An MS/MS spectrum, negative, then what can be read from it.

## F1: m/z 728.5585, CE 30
160.2389:32 280.3315:26 281.2487:100[C18H33O2-] 724.1159:33
Interpretation: Ion C41H79NO7P-, likely [M-H]- of C41H80NO7P; structure open. (p = 0.72). Retention 20.3 min.

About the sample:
Sample origin: Caenorhabditis elegans
Mass spectrometer: Thermo Orbitrap ID-X Tribrid
Sample: time: day 1 adult; material: whole worms (day 1 adults); genotype: wild type; method: negative mode lipidomics, C18; medium: NGM plates with OP50, 51 mM NaCl; sample source: C.Elegans tissue
Title: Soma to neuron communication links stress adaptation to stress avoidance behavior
